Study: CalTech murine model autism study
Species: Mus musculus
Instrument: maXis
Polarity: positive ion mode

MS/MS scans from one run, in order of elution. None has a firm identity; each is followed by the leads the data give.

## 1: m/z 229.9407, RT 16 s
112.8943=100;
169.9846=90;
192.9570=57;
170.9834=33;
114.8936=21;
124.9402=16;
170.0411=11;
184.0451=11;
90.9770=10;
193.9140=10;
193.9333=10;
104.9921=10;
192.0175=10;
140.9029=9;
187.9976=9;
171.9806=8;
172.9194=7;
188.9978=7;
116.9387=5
Reads as inorganic or metal-containing ion.

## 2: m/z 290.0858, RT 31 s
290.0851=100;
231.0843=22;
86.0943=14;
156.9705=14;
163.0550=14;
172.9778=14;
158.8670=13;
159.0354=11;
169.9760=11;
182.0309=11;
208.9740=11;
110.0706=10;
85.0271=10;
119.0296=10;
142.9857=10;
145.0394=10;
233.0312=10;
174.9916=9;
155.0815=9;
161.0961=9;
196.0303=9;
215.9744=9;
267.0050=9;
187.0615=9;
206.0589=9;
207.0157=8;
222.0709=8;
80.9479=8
Tentative composition C10H13N5NaO4+. Another ion of the same compound would help confirm this.

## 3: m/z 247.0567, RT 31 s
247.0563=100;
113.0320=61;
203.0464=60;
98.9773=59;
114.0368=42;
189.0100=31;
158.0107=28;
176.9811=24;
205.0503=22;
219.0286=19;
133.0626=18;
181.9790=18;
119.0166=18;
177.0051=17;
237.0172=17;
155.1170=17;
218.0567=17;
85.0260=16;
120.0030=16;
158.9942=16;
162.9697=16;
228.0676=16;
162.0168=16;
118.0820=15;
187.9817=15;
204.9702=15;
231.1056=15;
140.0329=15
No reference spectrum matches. No formula scored well. Losses from the precursor: C3H9N to 187.9817. Fragments with one fitting formula: 140.0329 C6H6NO3+.
